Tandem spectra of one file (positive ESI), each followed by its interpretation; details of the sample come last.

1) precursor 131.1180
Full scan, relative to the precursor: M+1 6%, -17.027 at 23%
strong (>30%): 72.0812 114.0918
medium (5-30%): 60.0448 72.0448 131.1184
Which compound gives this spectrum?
[M+H]+ of C6H14N2O, probably N-acetylputrescine, CC(=O)NCCCCN. Likely class: Carboximidic acids and derivatives. Retention time: 406 s. Energy setting: 35.
Annotated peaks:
  60.0448 C2H6NO+
  72.0448 C3H6NO+
  72.0812 C4H10N+ from *CCCCN
  114.0918 C6H12NO+
  131.1184 precursor
Chance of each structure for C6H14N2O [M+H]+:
  N-acetylputrescine, CC(=O)NCCCCN (0.83)
  none of these (0.17)

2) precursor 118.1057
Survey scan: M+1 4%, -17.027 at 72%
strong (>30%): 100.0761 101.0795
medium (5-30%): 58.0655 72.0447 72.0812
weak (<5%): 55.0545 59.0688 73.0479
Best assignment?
C5H13N2O+; most likely C5H12N2O as [M+H]+. No structure assigned. What was isolated is the M+1 isotope of that ion. Retention time: 409 s. Energy setting: 35.

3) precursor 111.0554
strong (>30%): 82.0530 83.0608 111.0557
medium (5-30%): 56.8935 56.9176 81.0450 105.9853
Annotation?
[M+H]+ of C5H6N2O, probably Imidazole-4-acetaldehyde, O=CCc1c[nH]cn1. Likely class: Azoles. Retention time: 393 s. Energy setting: 35.
Annotated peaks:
  81.0450 C4H5N2+
  83.0608 C4H7N2+
  111.0557 precursor
Chance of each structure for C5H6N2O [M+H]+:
  Imidazole-4-acetaldehyde, O=CCc1c[nH]cn1 (0.81)
  none of these (0.19)

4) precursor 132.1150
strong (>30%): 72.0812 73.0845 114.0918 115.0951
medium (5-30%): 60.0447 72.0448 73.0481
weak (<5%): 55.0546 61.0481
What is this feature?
Fragments with one fitting formula: 72.0812 C4H10N+, 72.0448 C3H6NO+, 60.0447 C2H6NO+. No confident formula. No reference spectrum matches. The spectrum may be mixed. Retention time: 404 s. Energy setting: 35.

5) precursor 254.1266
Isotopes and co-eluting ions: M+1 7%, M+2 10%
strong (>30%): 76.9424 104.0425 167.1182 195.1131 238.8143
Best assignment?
Tentatively N-[3-(3-acetamidopropylamino)propyl]acetamide, CC(=O)NCCCNCCCNC(C)=O (C10H21N3O2, [M+K]+). Another ion of the same compound would help confirm this. Retention time: 395 s. Energy setting: 35.
Annotated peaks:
  167.1182 C9H15N2O+

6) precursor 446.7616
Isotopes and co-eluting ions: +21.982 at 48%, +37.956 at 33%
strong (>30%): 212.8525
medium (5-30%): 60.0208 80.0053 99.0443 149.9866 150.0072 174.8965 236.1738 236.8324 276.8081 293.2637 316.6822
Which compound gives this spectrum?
Likely inorganic or metal-containing ion. This scan alone may not settle the call. Retention time: 397 s. Energy setting: 35.

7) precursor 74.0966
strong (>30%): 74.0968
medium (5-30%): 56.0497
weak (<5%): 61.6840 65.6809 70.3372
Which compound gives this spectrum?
Ion formula C4H12N+; adduct and structure open. This scan alone may not settle the call. Retention time: 406 s. Energy setting: 35.

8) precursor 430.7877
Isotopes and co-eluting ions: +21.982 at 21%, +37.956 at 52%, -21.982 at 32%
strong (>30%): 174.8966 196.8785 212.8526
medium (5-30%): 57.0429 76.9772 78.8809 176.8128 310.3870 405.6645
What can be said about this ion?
Likely inorganic or metal-containing ion. Retention time: 395 s. Energy setting: 35.

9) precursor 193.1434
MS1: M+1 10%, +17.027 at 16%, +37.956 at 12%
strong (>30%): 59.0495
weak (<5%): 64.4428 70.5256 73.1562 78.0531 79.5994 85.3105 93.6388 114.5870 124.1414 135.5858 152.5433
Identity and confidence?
Ion formula C9H21O4+; adduct and structure open. Retention time: 405 s. Energy setting: 35.
Annotated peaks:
  59.0495 C3H7O+

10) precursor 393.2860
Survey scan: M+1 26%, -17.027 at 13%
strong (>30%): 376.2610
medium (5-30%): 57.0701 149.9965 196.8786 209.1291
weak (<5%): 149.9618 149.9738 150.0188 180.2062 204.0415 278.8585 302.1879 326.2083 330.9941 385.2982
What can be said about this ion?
C21H37N4O3+; most likely C21H33N3O3 as [M+NH4]+. No structure assigned. Likely class: Benzene and substituted derivatives. Retention time: 408 s. Energy setting: 35.
Annotated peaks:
  57.0701 C4H9+
  209.1291 C11H17N2O2+
  376.2610 C21H34N3O3+
Chance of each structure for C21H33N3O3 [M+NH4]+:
  CC(C)(C)C(=O)Nc1cc(NC(=O)C(C)(C)C)cc(NC(=O)C(C)(C)C)c1 (0.35)
  none of these (0.65)

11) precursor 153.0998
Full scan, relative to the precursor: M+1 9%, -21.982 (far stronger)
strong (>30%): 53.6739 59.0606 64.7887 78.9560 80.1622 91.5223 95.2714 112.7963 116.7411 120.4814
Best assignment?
Ion formula C6H14N2NaO+; adduct and structure open. Another ion of the same compound would help confirm this. Some main peaks are unassigned, so the spectrum may be mixed. Retention time: 406 s. Energy setting: 35.

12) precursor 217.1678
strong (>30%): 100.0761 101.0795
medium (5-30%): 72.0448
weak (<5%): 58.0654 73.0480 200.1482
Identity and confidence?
Fragments with one fitting formula: 100.0761 C5H10NO+, 72.0448 C3H6NO+. No confident formula. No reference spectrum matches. The spectrum may be mixed. Retention time: 395 s. Energy setting: 35.

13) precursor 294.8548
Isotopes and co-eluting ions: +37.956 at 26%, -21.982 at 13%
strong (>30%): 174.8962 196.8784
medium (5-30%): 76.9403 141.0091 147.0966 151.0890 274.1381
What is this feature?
Likely inorganic or metal-containing ion. Retention time: 393 s. Energy setting: 35.

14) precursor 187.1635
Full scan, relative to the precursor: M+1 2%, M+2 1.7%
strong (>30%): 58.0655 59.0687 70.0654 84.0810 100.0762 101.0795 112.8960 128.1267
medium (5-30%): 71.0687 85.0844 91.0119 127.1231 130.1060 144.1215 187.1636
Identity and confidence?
Ion formula C9H20N3O+; adduct and structure open. What was isolated is the M+1 isotope of that ion. Retention time: 399 s. Energy setting: 35.

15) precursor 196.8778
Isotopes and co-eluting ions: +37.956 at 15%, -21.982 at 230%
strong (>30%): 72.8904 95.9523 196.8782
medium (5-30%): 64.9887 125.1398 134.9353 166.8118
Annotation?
Likely inorganic or metal-containing ion. Retention time: 405 s. Energy setting: 35.

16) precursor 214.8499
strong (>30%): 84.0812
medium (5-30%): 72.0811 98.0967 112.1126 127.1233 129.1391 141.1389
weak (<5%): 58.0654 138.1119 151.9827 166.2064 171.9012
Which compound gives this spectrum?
No confident formula. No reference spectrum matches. The spectrum may be mixed. Retention time: 401 s. Energy setting: 35.

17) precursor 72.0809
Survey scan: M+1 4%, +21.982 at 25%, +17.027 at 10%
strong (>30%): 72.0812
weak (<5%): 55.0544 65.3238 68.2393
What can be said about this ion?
Ion formula C4H10N+; adduct and structure open. May be an in-source fragment. Retention time: 403 s. Energy setting: 35.

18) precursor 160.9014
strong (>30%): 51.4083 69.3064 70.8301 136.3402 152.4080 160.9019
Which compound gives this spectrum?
Likely inorganic or metal-containing ion. This scan alone may not settle the call. Retention time: 401 s. Energy setting: 35.

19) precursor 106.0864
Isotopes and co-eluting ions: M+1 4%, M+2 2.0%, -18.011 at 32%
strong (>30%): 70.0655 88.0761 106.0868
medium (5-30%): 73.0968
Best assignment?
C4H12NO2+; most likely C4H11NO2 as [M+H]+. No structure assigned. Retention time: 403 s. Energy setting: 35.
Annotated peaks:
  70.0655 C4H8N+
  88.0761 C4H10NO+
  106.0868 precursor
Chance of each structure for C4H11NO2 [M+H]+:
  Diethanolamine, OCCNCCO (0.37)
  3-aminobutane-1,3-diol, CC(N)(O)CCO (0.08)
  1-aminobutane-1,3-diol, CC(O)CC(N)O (0.06)
  none of these (0.49)

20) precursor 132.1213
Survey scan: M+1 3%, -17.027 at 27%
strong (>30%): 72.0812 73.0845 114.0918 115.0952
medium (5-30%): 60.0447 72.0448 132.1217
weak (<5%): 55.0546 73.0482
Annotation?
N-acetylputrescine, CC(=O)NCCCCN; C6H14N2O, [M+H]+. No standard was run. Likely class: Carboximidic acids and derivatives. What was isolated is the M+1 isotope of that ion. Retention time: 401 s. Energy setting: 35.

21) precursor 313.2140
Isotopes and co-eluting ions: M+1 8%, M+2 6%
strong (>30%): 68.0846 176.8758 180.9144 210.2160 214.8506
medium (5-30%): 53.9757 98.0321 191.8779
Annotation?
Ion formula C16H34KO3+; adduct and structure open. Another ion of the same compound would help confirm this. Some main peaks are unassigned, so the spectrum may be mixed. Retention time: 401 s. Energy setting: 35.

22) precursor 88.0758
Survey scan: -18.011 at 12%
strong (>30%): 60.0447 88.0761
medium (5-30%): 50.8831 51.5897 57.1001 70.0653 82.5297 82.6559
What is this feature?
C4H10NO+; most likely C4H9NO as [M+H]+. No structure assigned. Retention time: 395 s. Energy setting: 35.
Annotated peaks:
  60.0447 C2H6NO+
  70.0653 C4H8N+
  88.0761 precursor
Chance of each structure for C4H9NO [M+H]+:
  N-ethylacetamide, CCNC(C)=O (0.12)
  none of these (0.88)

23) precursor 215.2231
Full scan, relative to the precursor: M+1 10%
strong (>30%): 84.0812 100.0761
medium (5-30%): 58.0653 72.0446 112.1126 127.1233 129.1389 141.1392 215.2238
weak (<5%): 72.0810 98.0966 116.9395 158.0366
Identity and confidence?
C11H27N4+; most likely C11H26N4 as [M+H]+. No structure assigned. Some main peaks are unassigned, so the spectrum may be mixed. Retention time: 393 s. Energy setting: 35.

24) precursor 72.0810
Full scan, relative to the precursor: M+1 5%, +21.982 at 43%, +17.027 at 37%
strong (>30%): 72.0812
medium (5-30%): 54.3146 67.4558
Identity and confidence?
Ion formula C4H10N+; adduct and structure open. May be an in-source fragment. Retention time: 408 s. Energy setting: 35.

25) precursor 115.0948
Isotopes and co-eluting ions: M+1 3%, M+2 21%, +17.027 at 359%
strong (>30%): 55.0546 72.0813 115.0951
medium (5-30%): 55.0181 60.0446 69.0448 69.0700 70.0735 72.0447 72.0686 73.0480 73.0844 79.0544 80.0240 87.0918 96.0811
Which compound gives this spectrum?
C6H12NO+; most likely C6H11NO as [M+H]+. No structure assigned. What was isolated is the M+1 isotope of that ion. Retention time: 405 s. Energy setting: 35.

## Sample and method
Species: Vibrio cholerae
Acquired on: Thermo Fusion Orbitrap
Sample: strain: N16961 background; method: hilic pos; genotype: wild type; material: bacterial cells; sample source: Bacterial origin
Study: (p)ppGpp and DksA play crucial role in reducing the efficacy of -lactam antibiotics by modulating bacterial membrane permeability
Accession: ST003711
